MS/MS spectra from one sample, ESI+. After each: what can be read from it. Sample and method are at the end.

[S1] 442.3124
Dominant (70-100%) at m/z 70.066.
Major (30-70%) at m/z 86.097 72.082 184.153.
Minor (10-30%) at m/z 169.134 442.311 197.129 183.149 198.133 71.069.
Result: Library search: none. No confident formula. Small ions: 169.134 C9H17N2O+, 86.097 C5H12N+. Retention time: 8.5 min.

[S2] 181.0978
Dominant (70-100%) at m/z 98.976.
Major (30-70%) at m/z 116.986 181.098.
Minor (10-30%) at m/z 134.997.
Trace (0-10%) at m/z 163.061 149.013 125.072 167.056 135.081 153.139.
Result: Ion formula probably C9H13N2O2+. Possibly formed in the source. Much of the strong signal is not assigned to this ion. Retention time: 8.5 min.

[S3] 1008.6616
Dominant (70-100%) at m/z 86.097 [C5H12N+].
Minor (10-30%) at m/z 227.176 [C12H23N2O2+] 199.181 [C11H23N2O+] 328.188 [C15H26N3O5+] 342.228 [C18H32NO5+] 441.272 201.124 [C9H17N2O3+] 324.218 [C18H30NO4+] 685.454 84.045 [C4H6NO+].
Result: C51H90N7O13+; most likely C51H89N7O13 as [M+H]+. No structure assigned. Class: Peptidomimetics. Estimated probability 0.94. Retention time: 8.3 min.
Chance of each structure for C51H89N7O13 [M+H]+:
Surfactin A, CC(C)CCCCCCCC1CC(=O)NC(CCC(=O)O)C(=O)NC(CC(C)C)C(=O)NC(CC(C)C)C(=O)NC(C(C)C)C(=O)NC(CC(=O)O)C(=O)NC(CC(C)C)C(=O)NC(CC(C)C)C(=O)O1 (0.30)
CCC(C)CCCCCCC1CC(=O)NC(CCC(=O)O)C(=O)NC(CC(C)C)C(=O)NC(CC(C)C)C(=O)NC(C(C)C)C(=O)NC(CC(=O)O)C(=O)NC(CC(C)C)C(=O)NC(C(C)CC)C(=O)O1 (0.16)
CCC(C)CCCCCCC1CC(=O)NC(CCC(=O)O)C(=O)NC(CC(C)C)C(=O)NC(CC(C)C)C(=O)NC(C(C)C)C(=O)NC(CC(=O)O)C(=O)NC(CC(C)C)C(=O)NC(CC(C)C)C(=O)O1 (0.16)
CCC(C)C1NC(=O)C(CC(C)C)NC(=O)C(CC(=O)O)NC(=O)C(C(C)C)NC(=O)C(CC(C)C)NC(=O)C(CC(C)C)NC(=O)C(CCC(=O)O)NC(=O)CC(CCCCCCCC(C)C)OC1=O (0.13)
other (0.25)

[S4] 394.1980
Dominant (70-100%) at m/z 70.066 [C4H8N+].
Major (30-70%) at m/z 86.097 [C5H12N+] 263.140 [C14H19N2O3+] 247.112 [C16H13N3+•].
Minor (10-30%) at m/z 120.081 [C8H10N+] 104.054 297.122 [C14H19NO6+•] 229.118 [C10H17N2O4+] 166.086 [C9H12NO2+].
Trace (0-10%) at m/z 281.114 [C13H17N2O5+].
Result: Ion formula probably C19H28N3O6+. Estimated probability 0.59. Retention time: 8.0 min.

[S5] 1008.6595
Dominant (70-100%) at m/z 86.097 [C5H12N+].
Minor (10-30%) at m/z 324.220 [C19H26N5+] 199.182 [C11H23N2O+] 685.451 342.228 [C18H32NO5+] 84.045 [C4H6NO+] 328.187 [C15H26N3O5+].
Trace (0-10%) at m/z 227.176 [C12H23N2O2+] 72.082 [C4H10N+] 102.055 [C4H8NO2+].
Result: C51H90N7O13+; most likely C51H89N7O13 as [M+H]+. No structure assigned. Class: Peptidomimetics. Estimated probability 0.75. Retention time: 7.9 min.
Chance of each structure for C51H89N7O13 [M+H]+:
Surfactin A, CC(C)CCCCCCCC1CC(=O)NC(CCC(=O)O)C(=O)NC(CC(C)C)C(=O)NC(CC(C)C)C(=O)NC(C(C)C)C(=O)NC(CC(=O)O)C(=O)NC(CC(C)C)C(=O)NC(CC(C)C)C(=O)O1 (0.14)
other (0.86)

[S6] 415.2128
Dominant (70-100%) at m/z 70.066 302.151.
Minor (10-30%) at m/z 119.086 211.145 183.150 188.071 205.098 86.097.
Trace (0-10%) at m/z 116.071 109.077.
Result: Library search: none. No confident formula. Small ions: 119.086 C9H11+, 86.097 C5H12N+. Retention time: 8.5 min.

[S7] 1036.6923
Dominant (70-100%) at m/z 86.097 [C5H12N+].
Major (30-70%) at m/z 685.450 [C32H65N2O13+] 1036.696 [precursor].
Minor (10-30%) at m/z 84.045 [C4H6NO+] 441.273 [C21H37N4O6+] 199.181 [C11H23N2O+] 352.249 [C20H34NO4+] 227.176 [C12H23N2O2+] 102.056 [C4H8NO2+] 201.124 [C9H17N2O3+].
Result: Tentatively CCC(C)CCCCCCCC1CC(=O)NC(CCC(=O)OC)C(=O)NC(CC(C)C)C(=O)NC(CC(C)C)C(=O)NC(C(C)C)C(=O)NC(CC(=O)O)C(=O)NC(CC(C)C)C(=O)NC(CC(C)C)C(=O)O1 or a related isomer (C53H93N7O13, [M+H]+). Class: Peptidomimetics. Estimated probability 0.52. Retention time: 7.8 min.

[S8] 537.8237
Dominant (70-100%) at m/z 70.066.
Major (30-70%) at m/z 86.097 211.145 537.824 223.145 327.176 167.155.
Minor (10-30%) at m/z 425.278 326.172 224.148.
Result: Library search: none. No confident formula. Small ions: 167.155 C10H19N2+, 86.097 C5H12N+. Retention time: 8.1 min.

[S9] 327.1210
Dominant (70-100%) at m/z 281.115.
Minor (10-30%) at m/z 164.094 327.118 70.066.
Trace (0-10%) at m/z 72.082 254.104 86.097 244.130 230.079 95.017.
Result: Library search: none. Ranked ion formulas (unconfirmed): C15H15N6O3+, score 0.28. Losses from the precursor: CH2O2 to 281.115. Small ions: 164.094 C7H10N5+. Retention time: 8.6 min.

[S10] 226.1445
Dominant (70-100%) at m/z 94.066 [C6H8N+] 112.076 [C6H10NO+] 132.102 [C6H14NO2+] 67.055 [C5H7+] 95.050 [C6H7O+].
Major (30-70%) at m/z 69.071 [C5H9+].
Minor (10-30%) at m/z 226.144 [precursor] 97.065 [C6H9O+] 208.059 83.061.
Result: C12H20NO3+; most likely C12H19NO3 as [M+H]+. No structure assigned. Estimated probability 0.86. Retention time: 8.5 min.
Chance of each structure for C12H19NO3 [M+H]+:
C#CCCCC(=O)NCCCCCC(=O)O (in silico) (0.08)
4-(hexa-2,4-dienoylamino)-4-methylpentanoic acid, CC=CC=CC(=O)NC(C)(C)CCC(=O)O (0.03)
C#CCCCC(=O)NC(C(=O)O)C(C)CC (in silico) (0.03)
other (0.86)

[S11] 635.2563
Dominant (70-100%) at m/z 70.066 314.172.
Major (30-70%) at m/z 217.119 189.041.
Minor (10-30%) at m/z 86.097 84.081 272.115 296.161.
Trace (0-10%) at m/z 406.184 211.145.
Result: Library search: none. No confident formula. Small ions: 86.097 C5H12N+, 84.081 C5H10N+. Retention time: 8.5 min.

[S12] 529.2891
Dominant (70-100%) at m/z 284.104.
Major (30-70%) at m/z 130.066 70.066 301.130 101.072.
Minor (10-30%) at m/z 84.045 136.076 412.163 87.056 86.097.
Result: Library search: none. No confident formula. Small ions: 136.076 C8H10NO+, 130.066 C9H8N+, 101.072 C4H9N2O+, 86.097 C5H12N+, 84.045 C4H6NO+. Retention time: 8.0 min.

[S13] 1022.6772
Dominant (70-100%) at m/z 86.097 [C5H12N+].
Major (30-70%) at m/z 685.450 1022.677 [precursor] 338.233 [C17H30N4O3+•] 227.176 [C12H23N2O2+] 84.045 [C4H6NO+].
Minor (10-30%) at m/z 441.271 [C20H41O10+] 582.412 469.328 [C25H45N2O6+] 201.124 [C9H17N2O3+].
Result: C52H92N7O13+; most likely C52H91N7O13 as [M+H]+. No structure assigned. Class: Peptidomimetics. Estimated probability 0.93. Retention time: 8.5 min.
Chance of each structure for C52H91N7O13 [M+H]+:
Surfactin B, CC(C)CCCCCCCCC1CC(=O)NC(CCC(=O)O)C(=O)NC(CC(C)C)C(=O)NC(CC(C)C)C(=O)NC(C(C)C)C(=O)NC(CC(=O)O)C(=O)NC(CC(C)C)C(=O)NC(CC(C)C)C(=O)O1 (0.30)
CCC(C)CCCCCCCC1CC(=O)NC(CCC(=O)O)C(=O)NC(CC(C)C)C(=O)NC(CC(C)C)C(=O)NC(C(C)C)C(=O)NC(CC(=O)O)C(=O)NC(CC(C)C)C(=O)NC(CC(C)C)C(=O)O1 (0.17)
CCC(C)C1NC(=O)C(CC(C)C)NC(=O)C(CC(=O)O)NC(=O)C(C(C)C)NC(=O)C(CC(C)C)NC(=O)C(CC(C)C)NC(=O)C(CCC(=O)O)NC(=O)CC(CCCCCCCCC(C)C)OC1=O (0.16)
Surfactin, CCCCCCCCCCCC1CC(=O)NC(CCC(=O)O)C(=O)NC(CC(C)C)C(=O)NC(CC(C)C)C(=O)NC(C(C)C)C(=O)NC(CC(=O)O)C(=O)NC(CC(C)C)C(=O)NC(CC(C)C)C(=O)O1 (0.09)
other (0.28)

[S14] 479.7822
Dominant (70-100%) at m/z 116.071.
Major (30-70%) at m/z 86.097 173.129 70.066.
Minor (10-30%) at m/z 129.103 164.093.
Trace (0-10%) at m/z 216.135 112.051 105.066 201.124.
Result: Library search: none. No confident formula. Small ions: 173.129 C8H17N2O2+, 164.093 C7H10N5+, 129.103 C6H13N2O+, 116.071 C5H10NO2+, 112.051 C4H6N3O+, 105.066 C3H9N2O2+, 86.097 C5H12N+. Retention time: 7.7 min.

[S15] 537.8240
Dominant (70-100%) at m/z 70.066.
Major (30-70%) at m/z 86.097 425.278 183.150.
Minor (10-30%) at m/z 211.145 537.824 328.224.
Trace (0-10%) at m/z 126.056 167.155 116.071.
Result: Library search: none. No confident formula. Small ions: 167.155 C10H19N2+, 126.056 C6H8NO2+, 116.071 C5H10NO2+, 86.097 C5H12N+. Retention time: 8.4 min.

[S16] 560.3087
Dominant (70-100%) at m/z 70.066 [C4H8N+].
Major (30-70%) at m/z 461.241 [C23H33N4O6+].
Minor (10-30%) at m/z 169.134 [C9H17N2O+] 120.081 [C8H10N+] 197.129 [C10H17N2O2+] 217.134 [C13H17N2O+] 245.129 [C14H17N2O2+] 560.309 [precursor] 72.082 [C4H10N+].
Trace (0-10%) at m/z 86.097 [C5H12N+].
Result: C28H42N5O7+; most likely C28H41N5O7 as [M+H]+. No structure assigned. Class: Polypeptides. Estimated probability 0.77. Retention time: 7.9 min.

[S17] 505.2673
Dominant (70-100%) at m/z 70.066 [C4H8N+].
Major (30-70%) at m/z 263.140 [C14H19N2O3+].
Minor (10-30%) at m/z 86.097 [C5H12N+] 183.150 [C10H19N2O+] 211.145 [C11H19N2O2+] 390.182 [C23H24N3O3+] 120.081 [C8H10N+].
Trace (0-10%) at m/z 229.155 [C11H21N2O3+] 215.139 [C10H19N2O3+] 233.129.
Result: Ion formula probably C25H37N4O7+. The call may need more than this one scan. Estimated probability 0.77. Retention time: 8.1 min.

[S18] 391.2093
Dominant (70-100%) at m/z 70.066 [C4H8N+] 149.024 [C8H5O3+].
Major (30-70%) at m/z 112.076 [C6H10NO+] 271.166 [C13H23N2O4+].
Minor (10-30%) at m/z 355.187 [C17H27N2O6+] 198.149 [C11H20NO2+] 229.155 [C11H21N2O3+] 84.082 [C5H10N+] 129.103 [C6H13N2O+].
Trace (0-10%) at m/z 57.071 [C4H9+].
Result: C17H31N2O8+; most likely C17H30N2O8 as [M+H]+. No structure assigned. Class: Carboxylic acids and derivatives. Estimated probability 0.89. Retention time: 8.4 min.

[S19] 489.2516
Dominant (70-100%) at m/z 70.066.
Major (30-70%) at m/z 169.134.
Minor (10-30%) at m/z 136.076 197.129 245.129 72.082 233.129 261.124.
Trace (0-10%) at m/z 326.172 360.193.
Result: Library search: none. No confident formula. Small ions: 169.134 C9H17N2O+, 136.076 C8H10NO+. Retention time: 7.8 min.

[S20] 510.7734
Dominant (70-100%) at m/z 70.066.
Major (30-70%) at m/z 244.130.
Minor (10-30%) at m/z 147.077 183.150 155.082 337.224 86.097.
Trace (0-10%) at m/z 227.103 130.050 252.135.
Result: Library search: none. No confident formula. Small ions: 155.082 C7H11N2O2+, 147.077 C5H11N2O3+, 130.050 C5H8NO3+, 86.097 C5H12N+. Retention time: 8.4 min.

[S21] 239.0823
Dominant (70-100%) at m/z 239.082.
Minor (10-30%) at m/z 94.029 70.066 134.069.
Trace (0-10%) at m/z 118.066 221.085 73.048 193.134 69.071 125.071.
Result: C14H11N2O2+; most likely C14H10N2O2 as [M+H]+. No structure assigned. Retention time: 8.3 min.

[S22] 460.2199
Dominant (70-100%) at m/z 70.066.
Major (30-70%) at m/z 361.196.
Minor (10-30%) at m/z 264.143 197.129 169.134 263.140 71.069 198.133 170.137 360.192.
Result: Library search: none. No confident formula. Small ions: 169.134 C9H17N2O+. Retention time: 8.0 min.

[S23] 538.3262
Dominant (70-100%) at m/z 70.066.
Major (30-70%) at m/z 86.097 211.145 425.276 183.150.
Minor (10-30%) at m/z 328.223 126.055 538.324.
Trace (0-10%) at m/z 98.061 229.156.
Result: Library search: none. No confident formula. Small ions: 126.055 C6H8NO2+, 98.061 C5H8NO+, 86.097 C5H12N+. Retention time: 8.5 min.

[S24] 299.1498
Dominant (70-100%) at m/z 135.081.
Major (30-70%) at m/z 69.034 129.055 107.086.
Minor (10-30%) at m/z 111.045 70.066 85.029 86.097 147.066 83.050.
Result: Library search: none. No confident formula. Small ions: 147.066 C6H11O4+, 135.081 C9H11O+, 129.055 C6H9O3+, 111.045 C6H7O2+, 107.086 C8H11+, 86.097 C5H12N+, 85.029 C4H5O2+. Retention time: 8.2 min.

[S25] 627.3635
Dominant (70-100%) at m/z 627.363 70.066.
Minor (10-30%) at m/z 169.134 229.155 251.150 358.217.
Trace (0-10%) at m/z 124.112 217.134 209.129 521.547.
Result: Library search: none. No confident formula. Small ions: 169.134 C9H17N2O+, 124.112 C8H14N+. Retention time: 8.6 min.

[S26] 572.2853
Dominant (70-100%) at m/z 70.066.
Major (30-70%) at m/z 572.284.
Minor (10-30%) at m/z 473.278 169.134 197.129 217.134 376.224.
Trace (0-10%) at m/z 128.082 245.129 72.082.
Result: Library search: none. No confident formula. Small ions: 169.134 C9H17N2O+, 128.082 C5H10N3O+. Retention time: 7.9 min.

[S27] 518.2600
Dominant (70-100%) at m/z 518.260 [precursor] 419.191 [C18H28N4NaO6+].
Major (30-70%) at m/z 86.097 [C5H12N+] 306.107 [C12H17N3NaO5+] 72.082 [C4H10N+].
Minor (10-30%) at m/z 185.165 [C10H21N2O+] 173.129 [C8H17N2O2+] 213.160 [C11H21N2O2+] 282.182 [C14H24N3O3+] 201.124 [C9H17N2O3+].
Result: Ion formula probably C23H37N5NaO7+. Estimated probability 0.59. Retention time: 8.2 min.

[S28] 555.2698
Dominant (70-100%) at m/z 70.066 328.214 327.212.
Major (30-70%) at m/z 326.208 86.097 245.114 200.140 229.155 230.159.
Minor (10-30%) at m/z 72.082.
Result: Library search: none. No confident formula. Small ions: 86.097 C5H12N+. Retention time: 8.7 min.

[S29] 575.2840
Dominant (70-100%) at m/z 70.066 [C4H8N+].
Major (30-70%) at m/z 217.134 [C13H17N2O+].
Minor (10-30%) at m/z 229.156 [C11H21N2O3+] 462.232 120.081 [C8H10N+] 245.129 [C14H17N2O2+].
Trace (0-10%) at m/z 331.163 [C13H23N4O6+] 572.796 428.215 [C18H30N5O7+] 134.022.
Result: Ion formula probably C27H39N6O8+. Estimated probability 0.63. Retention time: 8.1 min.

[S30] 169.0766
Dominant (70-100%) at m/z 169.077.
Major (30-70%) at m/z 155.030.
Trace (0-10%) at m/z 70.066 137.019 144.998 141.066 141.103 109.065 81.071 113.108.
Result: Ion formula probably C11H9N2+. The call may need more than this one scan. Retention time: 7.9 min.

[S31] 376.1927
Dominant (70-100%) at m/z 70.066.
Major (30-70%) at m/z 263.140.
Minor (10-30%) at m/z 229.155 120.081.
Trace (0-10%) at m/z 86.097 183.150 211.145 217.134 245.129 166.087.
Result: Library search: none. No confident formula. Small ions: 120.081 C8H10N+, 86.097 C5H12N+. Retention time: 8.5 min.

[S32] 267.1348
Dominant (70-100%) at m/z 72.082 [C4H10N+].
Major (30-70%) at m/z 193.134 [C11H17N2O+] 239.140 [C12H19N2O3+] 70.066 [C4H8N+] 164.017.
Minor (10-30%) at m/z 221.129 [C12H17N2O2+] 84.045 [C4H6NO+] 142.123 [C8H16NO+] 155.082 [C7H11N2O2+] 69.071 [C5H9+].
Result: Ion formula probably C13H19N2O4+. Estimated probability 0.57. Retention time: 8.3 min.

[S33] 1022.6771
Dominant (70-100%) at m/z 86.097 [C5H12N+].
Minor (10-30%) at m/z 199.181 [C11H23N2O+] 227.176 [C12H23N2O2+] 201.124 [C9H17N2O3+].
Trace (0-10%) at m/z 72.082 [C4H10N+] 102.056 [C4H8NO2+] 338.234 229.119 [C10H17N2O4+] 356.246 84.045 [C4H6NO+].
Result: C52H92N7O13+; most likely C52H91N7O13 as [M+H]+. No structure assigned. Class: Peptidomimetics. Estimated probability 0.95. Retention time: 8.1 min.
Chance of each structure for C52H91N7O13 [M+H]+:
Surfactin B, CC(C)CCCCCCCCC1CC(=O)NC(CCC(=O)O)C(=O)NC(CC(C)C)C(=O)NC(CC(C)C)C(=O)NC(C(C)C)C(=O)NC(CC(=O)O)C(=O)NC(CC(C)C)C(=O)NC(CC(C)C)C(=O)O1 (0.30)
CCC(C)CCCCCCCC1CC(=O)NC(CCC(=O)O)C(=O)NC(CC(C)C)C(=O)NC(CC(C)C)C(=O)NC(C(C)C)C(=O)NC(CC(=O)O)C(=O)NC(CC(C)C)C(=O)NC(CC(C)C)C(=O)O1 (0.13)
CCC(C)C1NC(=O)C(CC(C)C)NC(=O)C(CC(=O)O)NC(=O)C(C(C)C)NC(=O)C(CC(C)C)NC(=O)C(CC(C)C)NC(=O)C(CCC(=O)O)NC(=O)CC(CCCCCCCCC(C)C)OC1=O (0.12)
Surfactin, CCCCCCCCCCCC1CC(=O)NC(CCC(=O)O)C(=O)NC(CC(C)C)C(=O)NC(CC(C)C)C(=O)NC(C(C)C)C(=O)NC(CC(=O)O)C(=O)NC(CC(C)C)C(=O)NC(CC(C)C)C(=O)O1 (0.10)
other (0.35)

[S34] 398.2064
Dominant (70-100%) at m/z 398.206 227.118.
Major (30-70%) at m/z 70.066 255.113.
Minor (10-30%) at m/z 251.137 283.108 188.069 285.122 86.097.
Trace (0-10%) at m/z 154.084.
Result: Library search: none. No confident formula. Small ions: 86.097 C5H12N+. Retention time: 8.4 min.

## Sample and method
Organism: Bacillus amyloliquefaciens
MS platform: Q Exactive
Preparation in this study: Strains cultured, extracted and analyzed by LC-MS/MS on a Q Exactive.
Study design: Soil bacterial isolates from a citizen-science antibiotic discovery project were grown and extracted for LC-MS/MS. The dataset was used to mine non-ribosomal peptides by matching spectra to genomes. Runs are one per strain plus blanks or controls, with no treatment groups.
This injection: strain: GZYCT-4
Dataset: Tiny Earth JGI strains Batch 1
Accession: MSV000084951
